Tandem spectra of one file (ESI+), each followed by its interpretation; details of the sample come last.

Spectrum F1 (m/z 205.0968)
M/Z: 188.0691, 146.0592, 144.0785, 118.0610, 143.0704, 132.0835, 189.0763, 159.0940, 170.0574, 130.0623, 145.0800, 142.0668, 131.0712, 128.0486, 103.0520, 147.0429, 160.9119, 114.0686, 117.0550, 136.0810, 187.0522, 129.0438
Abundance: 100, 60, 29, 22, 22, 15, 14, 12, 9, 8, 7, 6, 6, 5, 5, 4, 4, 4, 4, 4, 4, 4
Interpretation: [M+H]+ of C11H12N2O2, probably Tryptophan, NC(Cc1c[nH]c2ccccc12)C(=O)O. Class: Indoles and derivatives. This scan alone may not settle the call. (p = 0.79). Retention time: 55 s.
Peak assignments: 128.0486 C9H6N+ (loss of C2H7NO2); 146.0592 C9H8NO+ (loss of C2H5NO); 147.0429 C9H7O2+ (loss of C2H6N2); 188.0691 C11H10NO2+ (loss of NH3)
Possible structures for C11H12N2O2 [M+H]+ (probability): Tryptophan, NC(Cc1c[nH]c2ccccc12)C(=O)O: 0.79; not listed: 0.21

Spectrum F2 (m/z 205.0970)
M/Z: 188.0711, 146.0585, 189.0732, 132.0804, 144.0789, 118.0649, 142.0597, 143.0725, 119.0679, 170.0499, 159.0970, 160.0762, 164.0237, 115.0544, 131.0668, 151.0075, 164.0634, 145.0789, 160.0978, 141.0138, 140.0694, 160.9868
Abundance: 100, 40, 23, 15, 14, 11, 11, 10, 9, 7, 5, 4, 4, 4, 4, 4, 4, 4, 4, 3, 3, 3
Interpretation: Composition C11H13N2O2+; not identified further. This scan alone may not settle the call. Retention time: 55 s.

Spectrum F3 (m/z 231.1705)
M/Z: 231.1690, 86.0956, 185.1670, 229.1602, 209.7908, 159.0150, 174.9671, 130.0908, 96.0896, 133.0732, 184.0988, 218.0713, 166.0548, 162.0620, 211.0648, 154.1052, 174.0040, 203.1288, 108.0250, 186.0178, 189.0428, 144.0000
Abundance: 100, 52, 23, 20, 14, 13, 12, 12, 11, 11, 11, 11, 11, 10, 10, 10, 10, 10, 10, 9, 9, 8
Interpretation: Best ion formula, uncertain: C11H23N2O3+. Retention time: 56 s.

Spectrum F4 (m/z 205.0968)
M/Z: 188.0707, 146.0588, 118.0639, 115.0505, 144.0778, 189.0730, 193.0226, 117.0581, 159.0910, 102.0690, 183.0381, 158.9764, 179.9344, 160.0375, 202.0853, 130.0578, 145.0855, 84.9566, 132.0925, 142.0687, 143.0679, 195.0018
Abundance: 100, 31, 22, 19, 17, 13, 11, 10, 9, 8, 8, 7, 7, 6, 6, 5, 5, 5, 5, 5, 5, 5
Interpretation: Composition C11H13N2O2+; not identified further. This scan alone may not settle the call. Retention time: 57 s.

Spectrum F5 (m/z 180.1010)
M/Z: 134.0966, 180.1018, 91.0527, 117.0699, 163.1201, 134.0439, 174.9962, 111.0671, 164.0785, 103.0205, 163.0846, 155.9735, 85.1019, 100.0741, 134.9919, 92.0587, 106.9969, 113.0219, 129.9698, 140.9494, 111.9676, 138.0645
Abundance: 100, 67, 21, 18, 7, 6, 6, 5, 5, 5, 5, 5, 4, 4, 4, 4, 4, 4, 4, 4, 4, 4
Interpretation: C10H14NO2+; most likely C10H13NO2 as [M+H]+. No structure assigned. This scan alone may not settle the call. (p = 0.82). Retention time: 58 s.
Peak assignments: 91.0527 C7H7+ (loss of C3H7NO2); 117.0699 C9H9+ (loss of CH5NO2); 134.0966 C9H12N+ (loss of CH2O2); 180.1018 precursor

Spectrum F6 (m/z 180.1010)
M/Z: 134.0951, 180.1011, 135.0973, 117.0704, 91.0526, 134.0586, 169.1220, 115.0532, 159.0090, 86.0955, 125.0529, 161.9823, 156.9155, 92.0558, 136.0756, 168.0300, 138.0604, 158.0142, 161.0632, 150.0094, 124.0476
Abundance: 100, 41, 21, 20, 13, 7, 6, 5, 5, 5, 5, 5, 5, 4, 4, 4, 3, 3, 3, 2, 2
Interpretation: C10H14NO2+; most likely C10H13NO2 as [M+H]+. No structure assigned. This scan alone may not settle the call. (p = 0.82). Retention time: 58 s.
Peak assignments: 115.0532 C9H7+ (loss of CH7NO2); 134.0586 C8H8NO+ (loss of C2H6O); 134.0951 C9H12N+ (loss of CH2O2); 180.1011 precursor

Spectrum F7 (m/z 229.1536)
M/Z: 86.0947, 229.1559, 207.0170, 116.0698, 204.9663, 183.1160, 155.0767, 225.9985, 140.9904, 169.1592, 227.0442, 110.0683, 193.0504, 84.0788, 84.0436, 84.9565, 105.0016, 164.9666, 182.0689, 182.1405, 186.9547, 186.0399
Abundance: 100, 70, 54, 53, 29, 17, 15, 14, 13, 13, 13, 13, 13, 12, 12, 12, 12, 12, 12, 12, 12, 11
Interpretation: Small ions: 116.0698 C5H10NO2+, 84.0436 C4H6NO+. Retention time: 60 s.

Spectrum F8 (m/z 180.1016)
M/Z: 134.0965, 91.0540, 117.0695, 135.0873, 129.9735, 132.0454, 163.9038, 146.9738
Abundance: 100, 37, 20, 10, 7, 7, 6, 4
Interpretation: [M+H]+ of C10H13NO2, probably Homophenylalanine, NC(CCc1ccccc1)C(=O)O. Class: Carboxylic acids and derivatives. (p = 0.79). Retention time: 60 s.
Peak assignments: 91.0540 C7H7+ benzyl/tropylium; 117.0695 C9H9+ (loss of CH5NO2); 134.0965 C9H12N+ (loss of CH2O2)
Possible structures for C10H13NO2 [M+H]+ (probability): Homophenylalanine, NC(CCc1ccccc1)C(=O)O: 0.79; not listed: 0.21

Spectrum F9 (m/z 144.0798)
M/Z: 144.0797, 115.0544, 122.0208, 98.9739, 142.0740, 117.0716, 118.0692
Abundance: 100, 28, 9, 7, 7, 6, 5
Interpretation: Composition C10H10N+; not identified further. This scan alone may not settle the call. Retention time: 76 s.

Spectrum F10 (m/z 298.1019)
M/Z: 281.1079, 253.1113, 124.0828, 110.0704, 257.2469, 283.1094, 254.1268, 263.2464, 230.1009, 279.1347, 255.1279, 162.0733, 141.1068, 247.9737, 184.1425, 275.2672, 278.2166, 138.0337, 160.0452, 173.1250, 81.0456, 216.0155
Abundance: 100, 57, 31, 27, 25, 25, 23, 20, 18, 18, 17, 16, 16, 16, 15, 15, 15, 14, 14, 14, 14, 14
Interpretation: Small ions: 110.0704 C5H8N3+. Possible markers: 110.0704 (histidine immonium). Retention time: 76 s.

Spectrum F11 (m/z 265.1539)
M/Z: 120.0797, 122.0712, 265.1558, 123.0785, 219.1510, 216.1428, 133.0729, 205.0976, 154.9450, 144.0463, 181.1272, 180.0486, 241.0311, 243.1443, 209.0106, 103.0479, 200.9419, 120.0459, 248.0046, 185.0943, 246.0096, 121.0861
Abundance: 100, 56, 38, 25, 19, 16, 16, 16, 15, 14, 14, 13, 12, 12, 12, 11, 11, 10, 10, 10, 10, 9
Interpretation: Best ion formula, uncertain: C14H21N2O3+. Retention time: 92 s.

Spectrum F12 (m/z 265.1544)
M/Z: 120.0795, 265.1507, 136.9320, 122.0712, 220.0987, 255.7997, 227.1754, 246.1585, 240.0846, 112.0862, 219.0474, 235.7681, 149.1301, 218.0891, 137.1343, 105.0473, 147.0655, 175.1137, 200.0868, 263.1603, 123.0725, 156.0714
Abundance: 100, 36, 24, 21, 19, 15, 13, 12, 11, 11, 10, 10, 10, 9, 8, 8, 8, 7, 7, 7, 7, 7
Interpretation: Best ion formula, uncertain: C14H21N2O3+. Retention time: 92 s.

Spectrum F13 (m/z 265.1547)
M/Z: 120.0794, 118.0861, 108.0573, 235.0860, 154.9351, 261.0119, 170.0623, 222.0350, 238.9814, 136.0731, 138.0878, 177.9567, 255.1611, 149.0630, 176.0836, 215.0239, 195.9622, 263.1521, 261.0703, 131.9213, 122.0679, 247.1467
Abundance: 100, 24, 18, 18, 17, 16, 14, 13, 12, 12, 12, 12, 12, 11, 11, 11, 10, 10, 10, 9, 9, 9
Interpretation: C14H21N2O3+; most likely C14H20N2O3 as [M+H]+. No structure assigned. Retention time: 93 s.

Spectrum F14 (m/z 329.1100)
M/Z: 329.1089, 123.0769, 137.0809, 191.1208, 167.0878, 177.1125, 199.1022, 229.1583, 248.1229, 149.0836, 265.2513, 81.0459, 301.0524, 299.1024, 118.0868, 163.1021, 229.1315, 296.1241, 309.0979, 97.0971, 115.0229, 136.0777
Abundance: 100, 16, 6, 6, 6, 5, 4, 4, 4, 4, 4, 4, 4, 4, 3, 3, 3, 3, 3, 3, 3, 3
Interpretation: No confident match or formula. Retention time: 97 s.

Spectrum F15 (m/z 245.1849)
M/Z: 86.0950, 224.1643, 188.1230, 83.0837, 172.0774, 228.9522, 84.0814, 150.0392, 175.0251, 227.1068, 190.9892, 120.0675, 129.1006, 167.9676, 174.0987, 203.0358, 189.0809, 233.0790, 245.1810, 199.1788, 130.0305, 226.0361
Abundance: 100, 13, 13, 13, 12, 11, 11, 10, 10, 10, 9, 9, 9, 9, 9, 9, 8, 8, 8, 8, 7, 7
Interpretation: C12H25N2O3+; most likely C12H24N2O3 as [M+H]+. No structure assigned. Class: Carboxylic acids and derivatives. (p = 0.73). Retention time: 102 s.
Peak assignments: 86.0950 C5H12N+; 129.1006 C6H13N2O+; 199.1788 C11H23N2O+ (loss of CH2O2)
Possible structures for C12H24N2O3 [M+H]+ (probability): Leucylleucine, CC(C)CC(N)C(=O)NC(CC(C)C)C(=O)O: 0.09; H-Leu-Ile-OH, CCC(C)C(NC(=O)C(N)CC(C)C)C(=O)O: 0.04; not listed: 0.87

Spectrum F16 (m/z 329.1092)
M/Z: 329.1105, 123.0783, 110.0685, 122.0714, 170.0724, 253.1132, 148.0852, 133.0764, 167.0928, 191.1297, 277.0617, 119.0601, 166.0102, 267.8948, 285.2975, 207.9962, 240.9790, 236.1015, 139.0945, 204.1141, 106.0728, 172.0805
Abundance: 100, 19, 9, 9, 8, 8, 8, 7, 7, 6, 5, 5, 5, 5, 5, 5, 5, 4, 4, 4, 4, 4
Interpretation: Small ions: 119.0601 C7H7N2+. Retention time: 105 s.

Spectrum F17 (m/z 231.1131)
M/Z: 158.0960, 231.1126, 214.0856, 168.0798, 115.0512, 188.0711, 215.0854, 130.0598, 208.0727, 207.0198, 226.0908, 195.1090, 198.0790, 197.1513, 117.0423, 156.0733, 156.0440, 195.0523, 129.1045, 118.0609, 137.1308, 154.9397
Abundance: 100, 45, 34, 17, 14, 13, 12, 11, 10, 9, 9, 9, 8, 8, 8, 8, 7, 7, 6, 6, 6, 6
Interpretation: C13H15N2O2+; most likely C13H14N2O2 as [M+H]+. No structure assigned. (p = 0.73). Retention time: 105 s.
Peak assignments: 156.0440 C10H6NO+ (loss of C3H9NO); 158.0960 C11H12N+ (loss of C2H3NO2); 168.0798 C12H10N+ (loss of CH5NO2); 214.0856 C13H12NO2+ (loss of NH3); 231.1126 precursor
Possible structures for C13H14N2O2 [M+H]+ (probability): Tetrahydroharman-3-carboxylic acid, CC1NC(C(=O)O)Cc2c1[nH]c1ccccc21: 0.16; not listed: 0.84

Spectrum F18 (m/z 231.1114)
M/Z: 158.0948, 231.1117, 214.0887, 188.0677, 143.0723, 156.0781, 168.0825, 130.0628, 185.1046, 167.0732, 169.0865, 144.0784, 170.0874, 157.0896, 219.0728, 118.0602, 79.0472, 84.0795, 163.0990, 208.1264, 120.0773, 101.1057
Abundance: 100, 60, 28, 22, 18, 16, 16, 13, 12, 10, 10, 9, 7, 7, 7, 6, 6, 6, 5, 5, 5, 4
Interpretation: Tentatively Tetrahydroharman-3-carboxylic acid, CC1NC(C(=O)O)Cc2c1[nH]c1ccccc21 (C13H14N2O2, [M+H]+). Class: Harmala alkaloids. This scan alone may not settle the call. (p = 0.70). Retention time: 106 s.
Peak assignments: 84.0795 C5H10N+; 143.0723 C10H9N+•; 158.0948 C11H12N+ (loss of C2H3NO2); 231.1117 precursor
Possible structures for C13H14N2O2 [M+H]+ (probability): Tetrahydroharman-3-carboxylic acid, CC1NC(C(=O)O)Cc2c1[nH]c1ccccc21: 0.70; not listed: 0.30

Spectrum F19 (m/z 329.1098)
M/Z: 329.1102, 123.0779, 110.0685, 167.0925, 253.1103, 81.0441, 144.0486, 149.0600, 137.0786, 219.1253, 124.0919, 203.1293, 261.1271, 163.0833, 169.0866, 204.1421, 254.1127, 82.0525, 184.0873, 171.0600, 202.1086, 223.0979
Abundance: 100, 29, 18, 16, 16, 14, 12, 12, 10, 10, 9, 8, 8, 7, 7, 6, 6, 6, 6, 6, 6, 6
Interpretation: Small ions: 81.0441 C4H5N2+. Retention time: 106 s.

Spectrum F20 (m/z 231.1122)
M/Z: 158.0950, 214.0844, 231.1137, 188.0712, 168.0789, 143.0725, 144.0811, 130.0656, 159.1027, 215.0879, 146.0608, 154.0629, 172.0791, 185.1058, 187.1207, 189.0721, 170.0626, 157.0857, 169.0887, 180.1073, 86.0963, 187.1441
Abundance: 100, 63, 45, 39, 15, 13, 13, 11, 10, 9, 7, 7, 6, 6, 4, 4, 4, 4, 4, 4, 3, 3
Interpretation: [M+H]+ of C13H14N2O2, probably Tetrahydroharman-3-carboxylic acid, CC1NC(C(=O)O)Cc2c1[nH]c1ccccc21. Class: Harmala alkaloids. This scan alone may not settle the call. (p = 0.77). Retention time: 106 s.
Peak assignments: 143.0725 C10H9N+•; 158.0950 C11H12N+ (loss of C2H3NO2); 159.1027 C11H13N+•; 168.0789 C12H10N+ (loss of CH5NO2); 185.1058 C12H13N2+ (loss of CH2O2); 214.0844 C13H12NO2+ (loss of NH3); 231.1137 precursor
Possible structures for C13H14N2O2 [M+H]+ (probability): Tetrahydroharman-3-carboxylic acid, CC1NC(C(=O)O)Cc2c1[nH]c1ccccc21: 0.77; not listed: 0.23

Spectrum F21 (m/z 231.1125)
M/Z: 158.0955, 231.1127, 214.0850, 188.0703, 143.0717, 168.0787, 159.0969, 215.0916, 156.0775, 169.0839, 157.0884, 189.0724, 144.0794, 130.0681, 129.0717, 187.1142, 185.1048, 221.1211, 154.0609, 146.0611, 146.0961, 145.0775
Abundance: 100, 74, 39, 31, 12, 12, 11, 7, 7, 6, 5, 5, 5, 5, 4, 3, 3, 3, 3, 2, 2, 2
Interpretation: [M+H]+ of C13H14N2O2, probably Tetrahydroharman-3-carboxylic acid, CC1NC(C(=O)O)Cc2c1[nH]c1ccccc21. Class: Harmala alkaloids. (p = 0.73). Retention time: 107 s.
Peak assignments: 143.0717 C10H9N+•; 144.0794 C10H10N+ (loss of C3H5NO2); 158.0955 C11H12N+ (loss of C2H3NO2); 188.0703 C11H10NO2+ (loss of C2H5N); 214.0850 C13H12NO2+ (loss of NH3); 231.1127 precursor
Possible structures for C13H14N2O2 [M+H]+ (probability): Tetrahydroharman-3-carboxylic acid, CC1NC(C(=O)O)Cc2c1[nH]c1ccccc21: 0.73; not listed: 0.27

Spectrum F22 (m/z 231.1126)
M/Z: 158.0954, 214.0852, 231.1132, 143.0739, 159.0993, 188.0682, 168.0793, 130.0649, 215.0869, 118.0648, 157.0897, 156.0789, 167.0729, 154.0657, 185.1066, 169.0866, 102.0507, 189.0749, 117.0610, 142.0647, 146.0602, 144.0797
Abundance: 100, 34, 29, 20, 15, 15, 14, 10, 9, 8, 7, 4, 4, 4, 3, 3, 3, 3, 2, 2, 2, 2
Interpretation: [M+H]+ of C13H14N2O2, probably Tetrahydroharman-3-carboxylic acid, CC1NC(C(=O)O)Cc2c1[nH]c1ccccc21. Class: Harmala alkaloids. This scan alone may not settle the call. (p = 0.80). Retention time: 107 s.
Peak assignments: 118.0648 C8H8N+; 130.0649 C9H8N+ indolylmethyl (quinolinium); 156.0789 C11H10N+ (loss of C2H5NO2); 158.0954 C11H12N+ (loss of C2H3NO2); 168.0793 C12H10N+ (loss of CH5NO2); 214.0852 C13H12NO2+ (loss of NH3); 231.1132 precursor
Possible structures for C13H14N2O2 [M+H]+ (probability): Tetrahydroharman-3-carboxylic acid, CC1NC(C(=O)O)Cc2c1[nH]c1ccccc21: 0.80; not listed: 0.20

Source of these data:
Species: Homo sapiens
Mass spectrometer: maXis
Sample: material: feces; extract: methanol-water (1:1); clinical group: healthy; method: reverse phase C18, ESI positive, maXis II
Project: twin study
